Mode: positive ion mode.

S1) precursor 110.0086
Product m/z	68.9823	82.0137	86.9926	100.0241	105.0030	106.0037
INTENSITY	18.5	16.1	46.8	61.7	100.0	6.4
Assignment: Likely magnesium adduct ion: MgC3H4NO2+. Observed at 13 s.

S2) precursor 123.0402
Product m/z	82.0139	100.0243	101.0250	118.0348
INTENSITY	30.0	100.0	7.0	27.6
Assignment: Likely magnesium adduct ion: MgC4H7N2O+. Observed at 13 s.

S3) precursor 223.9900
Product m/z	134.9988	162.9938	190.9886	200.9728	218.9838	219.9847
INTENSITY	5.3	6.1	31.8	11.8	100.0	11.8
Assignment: Likely metal adduct ion. Observed at 14 s.

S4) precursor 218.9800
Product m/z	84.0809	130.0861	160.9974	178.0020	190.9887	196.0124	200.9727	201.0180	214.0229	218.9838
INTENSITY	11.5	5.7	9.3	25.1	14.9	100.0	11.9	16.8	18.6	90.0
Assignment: Likely inorganic or metal-containing ion. This scan alone may not settle the call. Observed at 14 s.

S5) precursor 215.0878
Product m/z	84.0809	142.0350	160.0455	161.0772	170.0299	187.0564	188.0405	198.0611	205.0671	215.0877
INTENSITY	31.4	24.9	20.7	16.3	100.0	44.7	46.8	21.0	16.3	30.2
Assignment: Mass differences fit NH3 to 198.0611, C2H4 to 187.0564, C2H7N to 170.0299. Observed at 14 s.

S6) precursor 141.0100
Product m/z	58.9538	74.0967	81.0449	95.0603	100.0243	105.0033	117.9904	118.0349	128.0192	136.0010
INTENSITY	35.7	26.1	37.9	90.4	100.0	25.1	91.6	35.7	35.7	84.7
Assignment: By mass alone: 81.0449 C4H5N2+. Observed at 15 s.

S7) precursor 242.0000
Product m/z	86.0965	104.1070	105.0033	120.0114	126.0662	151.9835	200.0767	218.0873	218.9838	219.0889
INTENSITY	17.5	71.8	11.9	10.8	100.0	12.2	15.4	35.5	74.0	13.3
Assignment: Likely inorganic or metal-containing ion. This scan alone may not settle the call. Observed at 15 s.

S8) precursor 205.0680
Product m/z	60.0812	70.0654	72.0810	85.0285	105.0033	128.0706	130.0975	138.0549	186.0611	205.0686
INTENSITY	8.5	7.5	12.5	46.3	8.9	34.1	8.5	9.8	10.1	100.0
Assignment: By mass alone: 138.0549 C7H8NO2+, 128.0706 C6H10NO2+, 70.0654 C4H8N+. Observed at 16 s.

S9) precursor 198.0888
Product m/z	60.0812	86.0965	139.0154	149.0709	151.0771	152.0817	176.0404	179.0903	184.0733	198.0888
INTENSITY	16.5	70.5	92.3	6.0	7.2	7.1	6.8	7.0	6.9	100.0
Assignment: Ion formula C6H17NO4P+; adduct and structure open. Observed at 16 s.
Candidates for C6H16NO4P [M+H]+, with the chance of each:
- 2-[hydroxy(methoxy)phosphoryl]oxyethyl-trimethylazanium, COP(=O)([O-])OCC[N+](C)(C)C (0.30)
- something else (0.70)

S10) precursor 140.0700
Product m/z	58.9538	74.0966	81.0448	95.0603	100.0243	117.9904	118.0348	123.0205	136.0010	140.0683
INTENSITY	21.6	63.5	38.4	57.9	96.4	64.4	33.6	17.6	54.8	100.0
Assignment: By mass alone: 95.0603 C5H7N2+, 81.0448 C4H5N2+, 74.0966 C4H12N+. Observed at 17 s.

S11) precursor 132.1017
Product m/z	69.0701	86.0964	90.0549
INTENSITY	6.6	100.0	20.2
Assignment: Tentatively Leucine, CC(C)CC(N)C(=O)O or a related isomer (C6H13NO2, [M+H]+). Likely class: Carboxylic acids and derivatives. Observed at 18 s.
Candidates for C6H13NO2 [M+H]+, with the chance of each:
- Leucine, CC(C)CC(N)C(=O)O (0.55)
- Isoleucine, CCC(C)C(N)C(=O)O (0.06)
- something else (0.39)

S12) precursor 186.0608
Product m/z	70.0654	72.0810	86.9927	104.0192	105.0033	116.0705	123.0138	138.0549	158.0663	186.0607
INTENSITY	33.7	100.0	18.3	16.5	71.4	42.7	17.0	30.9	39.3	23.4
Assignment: Mass differences fit CO to 158.0663. By mass alone: 116.0705 C5H10NO2+. Observed at 18 s.

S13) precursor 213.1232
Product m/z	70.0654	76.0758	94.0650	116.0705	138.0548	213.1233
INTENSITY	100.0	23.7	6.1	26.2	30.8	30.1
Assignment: [M+H]+ of C10H16N2O3; probably Pro-Pro, O=C(O)C1CCCN1C(=O)C1CCCN1 or a near isomer. Likely class: Carboxylic acids and derivatives. Observed at 20 s.
Candidates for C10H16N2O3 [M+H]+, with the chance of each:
- Pro-Pro, O=C(O)C1CCCN1C(=O)C1CCCN1 (0.73)
- something else (0.27)

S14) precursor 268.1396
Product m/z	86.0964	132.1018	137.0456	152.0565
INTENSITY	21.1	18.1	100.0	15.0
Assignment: Likely formula C11H17N5O3 ([M+H]+, ion C11H18N5O3+). Likely class: Carboxylic acids and derivatives. Observed at 21 s.

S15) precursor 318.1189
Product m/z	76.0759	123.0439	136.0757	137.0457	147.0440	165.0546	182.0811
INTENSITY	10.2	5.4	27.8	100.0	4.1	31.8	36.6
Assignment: Tentative composition C13H20NO8+. This scan alone may not settle the call. Observed at 22 s.

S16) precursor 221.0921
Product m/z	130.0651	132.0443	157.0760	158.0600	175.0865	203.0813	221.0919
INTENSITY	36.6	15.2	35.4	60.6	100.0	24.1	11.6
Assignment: Tentatively Oxindolylalanine, NC(CC1C(=O)Nc2ccccc21)C(=O)O (C11H12N2O3, [M+H]+). Likely class: Indoles and derivatives. Observed at 23 s.
Candidates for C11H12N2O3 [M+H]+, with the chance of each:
- Oxindolylalanine, NC(CC1C(=O)Nc2ccccc21)C(=O)O (0.64)
- O=C(O)C1CC2c3ccccc3NOC2N1 (0.04)
- 2-(3-amino-2-oxo-3,4-dihydro-1H-quinolin-4-yl)acetic acid, NC1C(=O)Nc2ccccc2C1CC(=O)O (0.04)
- O=C(O)C1CC2(O)c3ccccc3NC2N1 (0.03)
- something else (0.25)

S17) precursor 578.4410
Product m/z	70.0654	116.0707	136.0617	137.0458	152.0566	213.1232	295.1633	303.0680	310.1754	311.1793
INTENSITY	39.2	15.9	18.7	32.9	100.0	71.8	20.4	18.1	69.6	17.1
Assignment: By mass alone: 137.0458 C5H5N4O+, 136.0617 C5H6N5+, 116.0707 C5H10NO2+, 70.0654 C4H8N+. Observed at 23 s.

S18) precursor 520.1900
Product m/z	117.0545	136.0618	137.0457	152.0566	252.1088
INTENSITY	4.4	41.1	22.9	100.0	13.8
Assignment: By mass alone: 137.0457 C5H5N4O+, 136.0618 C5H6N5+. Observed at 24 s.

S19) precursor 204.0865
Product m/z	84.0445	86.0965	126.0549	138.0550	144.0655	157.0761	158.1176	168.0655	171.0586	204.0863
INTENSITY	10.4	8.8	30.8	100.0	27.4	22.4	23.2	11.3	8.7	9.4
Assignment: [M+H-H2O]+ of C8H15NO6; probably N-acetylglucosamine, CC(=O)NC1C(O)OC(CO)C(O)C1O or a near isomer. Likely class: Organooxygen compounds. Observed at 24 s.
Candidates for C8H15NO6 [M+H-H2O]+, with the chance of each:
- N-acetylglucosamine, CC(=O)NC1C(O)OC(CO)C(O)C1O (0.41)
- N-Acetyl-D-Mannosamine, CC(=O)NC(C=O)C(O)C(O)C(O)CO (0.05)
- CC(=O)NC1C(O)C(O)OC(CO)C1O (0.04)
- something else (0.50)

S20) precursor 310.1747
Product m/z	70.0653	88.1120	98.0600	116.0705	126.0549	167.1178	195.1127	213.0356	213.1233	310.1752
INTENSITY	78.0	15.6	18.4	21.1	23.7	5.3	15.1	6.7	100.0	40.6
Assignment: [M+H]+ of C15H23N3O4; probably Pro-Pro-Pro, O=C(O)C1CCCN1C(=O)C1CCCN1C(=O)C1CCCN1 or a near isomer. Likely class: Polypeptides. Observed at 25 s.
Candidates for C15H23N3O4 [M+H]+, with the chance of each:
- Pro-Pro-Pro, O=C(O)C1CCCN1C(=O)C1CCCN1C(=O)C1CCCN1 (0.77)
- something else (0.23)

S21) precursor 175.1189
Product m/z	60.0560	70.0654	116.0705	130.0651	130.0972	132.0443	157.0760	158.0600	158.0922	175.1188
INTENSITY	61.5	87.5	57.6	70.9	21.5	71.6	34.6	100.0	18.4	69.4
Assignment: Ion formula C6H15N4O2+; adduct and structure open. Likely class: Carboxylic acids and derivatives. This scan alone may not settle the call. Observed at 25 s.

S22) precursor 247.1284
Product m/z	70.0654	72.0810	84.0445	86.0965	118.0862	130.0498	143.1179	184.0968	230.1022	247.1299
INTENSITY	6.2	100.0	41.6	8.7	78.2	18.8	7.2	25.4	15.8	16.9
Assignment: Tentatively gamma-glutamylvaline, CC(C)C(NC(=O)CCC(N)C(=O)O)C(=O)O (C10H18N2O5, [M+H]+). Likely class: Carboxylic acids and derivatives. Observed at 25 s.
Candidates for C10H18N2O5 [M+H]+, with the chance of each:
- gamma-glutamylvaline, CC(C)C(NC(=O)CCC(N)C(=O)O)C(=O)O (0.70)
- 2-amino-5-[[(1S)-1-carboxybutyl]amino]-5-oxopentanoic acid, CCCC(NC(=O)CCC(N)C(=O)O)C(=O)O (0.04)
- something else (0.26)

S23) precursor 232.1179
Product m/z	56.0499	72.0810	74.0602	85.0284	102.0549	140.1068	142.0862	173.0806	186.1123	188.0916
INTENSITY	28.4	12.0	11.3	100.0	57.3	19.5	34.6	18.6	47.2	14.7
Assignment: Likely formula C10H17NO5 ([M+H]+, ion C10H18NO5+). Likely class: Carboxylic acids and derivatives. This scan alone may not settle the call. Observed at 26 s.

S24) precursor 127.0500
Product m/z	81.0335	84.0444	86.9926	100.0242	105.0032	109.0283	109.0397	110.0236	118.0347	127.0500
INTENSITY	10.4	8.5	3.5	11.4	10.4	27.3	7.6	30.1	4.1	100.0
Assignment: Likely Thymine, Cc1cnc(O)nc1O (C5H6N2O2, [M+H]+). Observed at 27 s.

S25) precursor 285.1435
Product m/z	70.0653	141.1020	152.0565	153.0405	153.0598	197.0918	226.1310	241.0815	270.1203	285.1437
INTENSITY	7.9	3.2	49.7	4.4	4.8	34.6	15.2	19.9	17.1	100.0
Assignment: Likely Palythene, CC=CNC1=C(OC)C(=NCC(=O)O)CC(O)(CO)C1 (C13H20N2O5, [M+H]+). Likely class: Carboxylic acids and derivatives. Observed at 27 s.
Candidates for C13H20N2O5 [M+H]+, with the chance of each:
- Palythene, CC=CNC1=C(OC)C(=NCC(=O)O)CC(O)(CO)C1 (0.79)
- something else (0.21)

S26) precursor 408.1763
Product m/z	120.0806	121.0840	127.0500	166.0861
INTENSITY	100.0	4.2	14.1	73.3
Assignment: Likely formula C19H25N3O7 ([M+H]+, ion C19H26N3O7+). Observed at 28 s.

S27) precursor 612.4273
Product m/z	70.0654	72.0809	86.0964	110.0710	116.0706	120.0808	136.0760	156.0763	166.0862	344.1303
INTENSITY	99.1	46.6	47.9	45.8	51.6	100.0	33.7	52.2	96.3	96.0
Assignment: By mass alone: 156.0763 C6H10N3O2+, 120.0808 C8H10N+, 116.0706 C5H10NO2+, 86.0964 C5H12N+, 70.0654 C4H8N+. Observed at 28 s.

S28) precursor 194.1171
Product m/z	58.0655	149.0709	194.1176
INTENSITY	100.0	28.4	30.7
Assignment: Likely formula C11H15NO2 ([M+H]+, ion C11H16NO2+). Observed at 29 s.
Candidates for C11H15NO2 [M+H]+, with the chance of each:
- 3-(dimethylamino)-1-(4-hydroxyphenyl)propan-1-one, CN(C)CCC(=O)c1ccc(O)cc1 (0.11)
- 3-(dimethylamino)-1-(2-hydroxyphenyl)propan-1-one, CN(C)CCC(=O)c1ccccc1O (0.06)
- something else (0.83)

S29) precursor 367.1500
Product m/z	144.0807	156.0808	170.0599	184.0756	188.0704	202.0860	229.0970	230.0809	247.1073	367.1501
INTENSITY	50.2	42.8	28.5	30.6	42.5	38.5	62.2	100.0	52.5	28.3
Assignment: Formula candidates: C17H23N2O7+ 0.82. Top candidate: [M+H]+ of C17H22N2O7. By mass alone: 156.0808 C11H10N+, 144.0807 C10H10N+. Observed at 29 s.

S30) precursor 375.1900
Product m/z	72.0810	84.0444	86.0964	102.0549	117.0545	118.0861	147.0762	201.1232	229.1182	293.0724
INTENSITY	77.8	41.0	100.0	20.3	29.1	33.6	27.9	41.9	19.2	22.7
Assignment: Tentative composition C20H27N2O5+. This scan alone may not settle the call. Observed at 30 s.

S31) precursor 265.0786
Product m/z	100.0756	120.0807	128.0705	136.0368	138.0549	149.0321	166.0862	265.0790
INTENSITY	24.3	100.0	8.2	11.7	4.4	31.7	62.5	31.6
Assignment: Likely Thymidine, Cc1cn(C2CC(O)C(CO)O2)c(=O)[nH]c1=O (C10H14N2O5, [M+Na]+). Likely class: Pyrimidine nucleosides. Observed at 31 s.
Candidates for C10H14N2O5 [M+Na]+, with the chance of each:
- Thymidine, Cc1cn(C2CC(O)C(CO)O2)c(=O)[nH]c1=O (0.78)
- something else (0.22)

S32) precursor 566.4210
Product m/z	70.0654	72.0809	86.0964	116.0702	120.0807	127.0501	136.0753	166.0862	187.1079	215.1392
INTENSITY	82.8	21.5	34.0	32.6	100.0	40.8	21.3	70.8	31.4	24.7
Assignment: By mass alone: 127.0501 C5H7N2O2+, 120.0807 C8H10N+, 116.0702 C5H10NO2+, 86.0964 C5H12N+, 70.0654 C4H8N+. Observed at 31 s.

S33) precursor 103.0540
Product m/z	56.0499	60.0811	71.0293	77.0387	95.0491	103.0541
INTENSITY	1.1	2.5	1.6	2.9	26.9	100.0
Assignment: Ion formula C8H7+; adduct and structure open. May be an in-source fragment. Observed at 32 s.

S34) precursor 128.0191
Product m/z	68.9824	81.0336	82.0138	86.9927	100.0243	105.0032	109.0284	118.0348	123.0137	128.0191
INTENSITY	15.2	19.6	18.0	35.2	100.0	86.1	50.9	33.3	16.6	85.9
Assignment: Likely magnesium adduct ion: MgC3H6NO3+. Observed at 34 s.

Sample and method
Source given for the study: environmental samples
MS platform: Q Exactive
Study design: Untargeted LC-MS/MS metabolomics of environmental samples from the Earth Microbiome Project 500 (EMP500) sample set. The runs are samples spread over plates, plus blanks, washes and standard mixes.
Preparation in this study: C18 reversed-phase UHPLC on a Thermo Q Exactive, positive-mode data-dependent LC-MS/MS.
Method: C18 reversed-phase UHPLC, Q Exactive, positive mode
Dataset: EMP 500 Metabolomics
MassIVE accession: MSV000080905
